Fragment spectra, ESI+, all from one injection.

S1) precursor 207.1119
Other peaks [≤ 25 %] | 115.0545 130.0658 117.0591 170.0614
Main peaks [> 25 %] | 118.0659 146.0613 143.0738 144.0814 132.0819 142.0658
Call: Ion formula C9H16N2NaO2+; adduct and structure open. Another ion of the same compound would help confirm this. Much of the strong signal is not assigned to this ion. RT 48 s.

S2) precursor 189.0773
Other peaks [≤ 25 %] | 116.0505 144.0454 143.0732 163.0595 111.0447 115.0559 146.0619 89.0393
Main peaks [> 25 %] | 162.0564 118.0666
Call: Ion formula C11H10NO2+; adduct and structure open. What was isolated is the M+1 isotope of that ion. RT 64 s.

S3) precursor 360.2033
Other peaks [≤ 25 %] | 301.0760 265.1089 [C14H17O5+ (C3H13NO2 lost)] 97.0649 [C6H9O+] 157.0862 [C8H13O3+] 305.1561 140.0806 144.1042 [C7H14NO2+]
Main peaks [> 25 %] | 139.0765 [C8H11O2+] 360.2031 [C17H30NO7+ (precursor)] 239.0931
Call: Ion C17H30NO7+, likely [M+H]+ of C17H29NO7; structure open. Likely class: Fatty Acyls. RT 155 s.

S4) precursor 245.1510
Other peaks [≤ 25 %] | 147.0775 [C5H11N2O3+ (C6H10O lost)] 129.0676 [C5H9N2O2+ (C6H12O2 lost)] 116.1077 [C6H14NO+ (C5H7NO3 lost)] 83.0612 [C4H7N2+ (C7H14O4 lost)] 95.0854 99.0827 102.0543 93.0710
Main peaks [> 25 %] | 130.0513 [C5H8NO3+ (C6H13NO lost)] 84.0447 [C4H6NO+ (C7H15NO3 lost)]
Call: [M+H]+ of C11H20N2O4, probably hexanoylglutamine, CCCCCC(=O)NC(CCC(N)=O)C(=O)O. Likely class: Carboxylic acids and derivatives. RT 159 s.
Possible structures for C11H20N2O4 [M+H]+ (probability): hexanoylglutamine, CCCCCC(=O)NC(CCC(N)=O)C(=O)O: 0.76; not listed: 0.24

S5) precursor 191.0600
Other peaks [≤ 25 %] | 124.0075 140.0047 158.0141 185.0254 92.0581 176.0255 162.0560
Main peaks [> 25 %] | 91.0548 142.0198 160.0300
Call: Candidate ion formulas, none certain: C8H12KN2O+ 0.14. RT 108 s.

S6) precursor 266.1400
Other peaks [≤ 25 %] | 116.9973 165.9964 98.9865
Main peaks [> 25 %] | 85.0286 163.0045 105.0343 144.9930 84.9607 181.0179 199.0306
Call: Tentative composition C14H20NO4+. Much of the strong signal is not assigned to this ion. RT 135 s.

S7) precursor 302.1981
Other peaks [≤ 25 %] | 144.1038 [C7H14NO2+ (C8H14O3 lost)] 85.0293 [C4H5O2+] 132.0824 [C9H10N+ (C6H18O5 lost)] 243.1249 [C12H19O5+ (C3H9N lost)] 170.0613 79.0553 [C6H7+]
Main peaks [> 25 %] | 81.0705 [C6H9+] 99.0810 [C6H11O+] 302.1979 [C15H28NO5+ (precursor)] 159.0931
Call: Ion C15H28NO5+, likely [M+H]+ of C15H27NO5; structure open. RT 167 s.

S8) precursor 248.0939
Other peaks [≤ 25 %] | 91.0553 [C7H7+ (C6H7NO4 lost)] 84.0453 [C4H6NO+ (C9H8O3 lost)] 130.0509 [C5H8NO3+ (C8H6O lost)] 144.1026 136.0781 [C8H10NO+ (C5H4O3 lost)] 187.1004 246.1703 86.0326 142.0198
Main peaks [> 25 %] | 85.0289 [C4H5O2+ (C9H9NO2 lost)]
Call: Ion C13H14NO4+, likely [M+H]+ of C13H13NO4; structure open. RT 110 s.

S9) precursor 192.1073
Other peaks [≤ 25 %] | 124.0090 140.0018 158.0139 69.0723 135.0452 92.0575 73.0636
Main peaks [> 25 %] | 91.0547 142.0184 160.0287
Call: Ion formula C8H18NO2S+; adduct and structure open. This scan alone may not settle the call. Much of the strong signal is not assigned to this ion. RT 120 s.

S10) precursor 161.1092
Other peaks [≤ 25 %] | 117.0701 [C9H9+ (CH4N2 lost)] 115.0555 [C9H7+ (CH6N2 lost)] 155.0625 145.0852 116.0543 91.0550 [C7H7+ (C3H6N2 lost)] 127.0561 84.9608
Main peaks [> 25 %] | 144.0815 [C10H10N+ (NH3 lost)] 143.0736
Call: [M+H]+ of C10H12N2, probably Tryptamine, NCCc1c[nH]c2ccccc12. Likely class: Indoles and derivatives. RT 77 s.
Possible structures for C10H12N2 [M+H]+ (probability): Tryptamine, NCCc1c[nH]c2ccccc12: 0.83; not listed: 0.17

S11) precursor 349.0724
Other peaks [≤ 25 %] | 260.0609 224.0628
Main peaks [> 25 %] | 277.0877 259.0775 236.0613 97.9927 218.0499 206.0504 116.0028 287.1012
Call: Candidate ion formulas, none certain: C12H17N2O8S+ 0.30. RT 101 s.

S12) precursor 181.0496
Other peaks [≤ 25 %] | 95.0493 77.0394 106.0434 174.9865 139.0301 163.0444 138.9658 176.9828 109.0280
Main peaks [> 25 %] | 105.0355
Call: Mass differences fit C3H2O3 to 95.0493. Candidate ion formulas, none certain: C9H9O4+ 0.92. Under C9H9O4+: fragments: 109.0280 C6H5O2+, 105.0355 C7H5O+, 95.0493 C6H7O+, 77.0394 C6H5+. RT 79 s.

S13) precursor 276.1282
Other peaks [≤ 25 %] | 121.0659 [C8H9O+ (C4H13NO3S lost)] 117.0705 [C9H9+ (C3H13NO4S lost)] 107.0499 [C7H7O+ (C5H15NO3S lost)] 181.0877 [C10H13O3+ (C2H9NOS lost)] 234.9537 107.0865 [C8H11+ (C4H11NO4S lost)] 91.0547 [C7H7+ (C5H15NO4S lost)]
Main peaks [> 25 %] | 135.0818 [C9H11O+ (C3H11NO3S lost)] 163.0771 [C10H11O2+ (C2H11NO2S lost)] 93.0704 [C7H9+ (C5H13NO4S lost)]
Call: Tentative composition C12H22NO4S+. RT 166 s.

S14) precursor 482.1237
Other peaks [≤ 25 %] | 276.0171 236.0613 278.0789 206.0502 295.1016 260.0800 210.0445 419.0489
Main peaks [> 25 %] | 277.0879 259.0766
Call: Candidate ion formulas, none certain: C21H25NO10P+ 0.38. RT 95 s.

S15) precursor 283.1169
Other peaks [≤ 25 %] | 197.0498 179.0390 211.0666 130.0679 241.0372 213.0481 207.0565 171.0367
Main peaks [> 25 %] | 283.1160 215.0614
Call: Tentative composition C12H20NaO6+. Another ion of the same compound would help confirm this. Much of the strong signal is not assigned to this ion. RT 169 s.

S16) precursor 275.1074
Other peaks [≤ 25 %] | 252.9643 92.0499 [C6H6N+ (C5H13NO4S lost)] 156.0128 [C6H6NO2S+ (C5H13NO2 lost)] 216.9428 104.0538 [C4H10NS+ (C7H9NO4 lost)]
Main peaks [> 25 %] | 234.9536 116.0711 [C5H10NO2+ (C6H9NO2S lost)] 124.0878 70.0663 [C4H8N+] 108.0459 [C6H6NO+ (C5H13NO3S lost)]
Call: Ion C11H19N2O4S+, likely [M+H]+ of C11H18N2O4S; structure open. RT 158 s.
Possible structures for C11H18N2O4S [M+H]+ (probability): CSCCC(NC=O)C(=O)N1CCCC1C(=O)O (in silico): 0.21; not listed: 0.79

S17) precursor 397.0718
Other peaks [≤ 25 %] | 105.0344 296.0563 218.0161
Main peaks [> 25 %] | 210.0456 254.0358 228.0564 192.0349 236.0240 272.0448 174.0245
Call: Candidate ion formulas, none certain: C16H17N2O8S+ 0.20. RT 87 s.

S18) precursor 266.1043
Other peaks [≤ 25 %] | 163.0028 102.0554 [C4H8NO2+ (C9H8O3 lost)] 84.9604 98.9867 181.0152 [C8H5O5+ (C5H11N lost)]
Main peaks [> 25 %] | 91.0549 [C7H7+ (C6H9NO5 lost)] 130.0508 [C5H8NO3+ (C8H8O2 lost)] 84.0451 [C4H6NO+ (C9H10O4 lost)] 144.9934 148.0617 [C5H10NO4+ (C8H6O lost)]
Call: [M+H]+ of C13H15NO5; best candidate, uncertain: N-Phenylacetylglutamic acid, O=C(O)CCC(NC(=O)Cc1ccccc1)C(=O)O. Likely class: Carboxylic acids and derivatives. RT 163 s.
Possible structures for C13H15NO5 [M+H]+ (probability): N-Phenylacetylglutamic acid, O=C(O)CCC(NC(=O)Cc1ccccc1)C(=O)O: 0.56; not listed: 0.44

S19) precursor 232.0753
Other peaks [≤ 25 %] | 203.0354 181.0213 221.0468 155.0407
Main peaks [> 25 %] | 91.0544 [C7H7+ (C4H8KNO2 lost)] 160.0303 142.0181 217.0414 124.0084 199.0300
Call: Tentative composition C11H15KNO2+. Another ion of the same compound would help confirm this. RT 108 s.

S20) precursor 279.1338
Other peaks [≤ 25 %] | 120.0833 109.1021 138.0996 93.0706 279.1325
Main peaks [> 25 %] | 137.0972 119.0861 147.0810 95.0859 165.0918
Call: Candidate ion formulas, none certain: C14H19N2O4+ 0.65. Top candidate: [M+H]+ of C14H18N2O4. Under C14H19N2O4+: fragment formulas: 165.0918 C10H13O2+, 147.0810 C10H11O+, 137.0972 C9H13O+, 120.0833 C8H10N+, 119.0861 C9H11+, 109.1021 C8H13+, 95.0859 C7H11+, 93.0706 C7H9+. RT 181 s.

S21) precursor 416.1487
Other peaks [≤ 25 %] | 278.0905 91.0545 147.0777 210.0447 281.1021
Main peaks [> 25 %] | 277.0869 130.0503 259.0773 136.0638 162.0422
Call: Candidate ion formulas, none certain: C20H22N3O7+ 0.28. RT 100 s.

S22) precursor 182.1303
Other peaks [≤ 25 %] | 182.1310 [C9H16N3O+ (precursor)] 140.0820 [C6H10N3O+ (C3H6 lost)] 126.0675 [C5H8N3O+ (C4H8 lost)] 174.9875 176.9838 93.0683 139.0288 125.0560
Main peaks [> 25 %] | 139.0753 124.0512 [C5H6N3O+ (C4H10 lost)]
Call: Ion C9H16N3O+, likely [M+H]+ of C9H15N3O; structure open. This scan alone may not settle the call. RT 173 s.

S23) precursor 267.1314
Other peaks [≤ 25 %] | 84.9610 152.0335 [C5H7NNaO3+ (C6H13NO lost)]
Main peaks [> 25 %] | 91.0550 [C7H7+ (C4H13N2NaO4 lost)] 130.0512 [C5H8NO3+ (C6H12NNaO lost)] 84.0453 [C4H6NO+ (C7H14NNaO3 lost)] 102.0565 [C4H8NO2+ (C7H12NNaO2 lost)] 163.0057 169.0598 [C5H10N2NaO3+ (C6H10O lost)] 148.0625 [C5H10NO4+ (C6H10NNa lost)] 144.9930
Call: Tentative composition C11H20N2NaO4+. Likely class: Carboxylic acids and derivatives. RT 160 s.

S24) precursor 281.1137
Other peaks [≤ 25 %] | 166.0868 [C9H12NO2+ (C4H5NO3 lost)] 121.0856 171.0362 103.0561 [C8H7+ (C5H10N2O5 lost)] 189.0443 111.0444 [C6H7O2+ (C7H10N2O3 lost)] 193.0275 [C8H5N2O4+ (C5H12O lost)] 149.0244 [C8H5O3+ (C5H12N2O2 lost)] 190.0862 [C11H12NO2+ (C2H5NO3 lost)]
Main peaks [> 25 %] | 120.0815 [C8H10N+ (C5H7NO5 lost)]
Call: [M+H]+ of C13H16N2O5; best candidate, uncertain: beta-aspartyl-phenylalanine, NC(CC(=O)NC(Cc1ccccc1)C(=O)O)C(=O)O. RT 61 s.
Possible structures for C13H16N2O5 [M+H]+ (probability): beta-aspartyl-phenylalanine, NC(CC(=O)NC(Cc1ccccc1)C(=O)O)C(=O)O: 0.50; Asp-Phe, NC(CC(=O)O)C(=O)NC(Cc1ccccc1)C(=O)O: 0.06; not listed: 0.44

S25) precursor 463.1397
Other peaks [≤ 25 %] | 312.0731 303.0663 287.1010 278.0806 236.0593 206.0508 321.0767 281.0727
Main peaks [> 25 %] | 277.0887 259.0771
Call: Candidate ion formulas, none certain: C19H28O11P+ 0.10. RT 112 s.

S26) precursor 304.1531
Main peaks [> 25 %] | 85.0283 [C4H5O2+] 125.0612 [C7H9O2+ (C5H13N3O4 lost)] 132.1029 [C6H14NO2+ (C6H8N2O4 lost)] 221.0351 203.0238 129.0546 [C6H9O3+ (C6H13N3O3 lost)] 185.0151 86.0965 [C5H12N+] 143.1192 [C7H15N2O+ (C5H7NO5 lost)] 144.1023 [C7H14NO2+ (C5H8N2O4 lost)]
Call: Ion C12H22N3O6+, likely [M+H]+ of C12H21N3O6; structure open. RT 48 s.

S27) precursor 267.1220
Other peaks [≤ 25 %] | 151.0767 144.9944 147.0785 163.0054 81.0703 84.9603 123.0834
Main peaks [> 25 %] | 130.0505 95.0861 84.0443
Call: Ion formula C12H20NaO5+; adduct and structure open. Another ion of the same compound would help confirm this. Much of the strong signal is not assigned to this ion. RT 189 s.

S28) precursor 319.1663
Other peaks [≤ 25 %] | 319.1671 [C17H23N2O4+ (precursor)] 176.0729 [C10H10NO2+ (C7H13NO2 lost)] 131.0691 231.0559 137.0974 [C9H13O+ (C8H10N2O3 lost)] 144.1028 [C7H14NO2+ (C10H9NO2 lost)] 249.0658 260.0918 [C14H14NO4+ (C3H9N lost)]
Main peaks [> 25 %] | 130.0660 [C9H8N+ (C8H15NO4 lost)] 85.0288 [C4H5O2+]
Call: [M+H]+ of C17H22N2O4; best candidate, uncertain: C[N+](C)(C)CC(CC(=O)[O-])OC(=O)Cc1c[nH]c2ccccc12. RT 174 s.
Possible structures for C17H22N2O4 [M+H]+ (probability): C[N+](C)(C)CC(CC(=O)[O-])OC(=O)Cc1c[nH]c2ccccc12: 0.60; not listed: 0.40

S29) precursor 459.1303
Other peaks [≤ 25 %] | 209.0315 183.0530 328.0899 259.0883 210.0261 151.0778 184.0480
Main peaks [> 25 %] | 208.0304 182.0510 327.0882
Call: [M+H]+ of C16H22N6O8S, probably CSc1nc(NC(=O)NC(C(=O)O)C(C)O)c2ncn(C3OC(CO)C(O)C3O)c2n1. Likely class: Purine nucleosides. RT 168 s.
Possible structures for C16H22N6O8S [M+H]+ (probability): CSc1nc(NC(=O)NC(C(=O)O)C(C)O)c2ncn(C3OC(CO)C(O)C3O)c2n1: 0.73; not listed: 0.27

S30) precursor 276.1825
Other peaks [≤ 25 %] | 110.0723 276.1819 [C13H26NO5+ (precursor)] 132.0462 [C8H6NO+ (C5H20O4 lost)] 189.0445 217.1081 [C10H17O5+ (C3H9N lost)]
Main peaks [> 25 %] | 120.0814 [C8H10N+ (C5H16O5 lost)] 85.0285 [C4H5O2+ (C9H21NO3 lost)] 234.9532 132.0675 [C5H10NO3+ (C8H16O2 lost)] 103.0557 [C8H7+ (C5H19NO5 lost)]
Call: Probably CAR 6:0;O, C13H25NO5, as [M+H]+. RT 55 s.

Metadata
Source: Homo sapiens
Acquired on: impact
Sample metadata: method: C18 RP-UHPLC, positive mode, Bruker Maxis Impact; clinical group: type 1 diabetes; material: Urine
Project: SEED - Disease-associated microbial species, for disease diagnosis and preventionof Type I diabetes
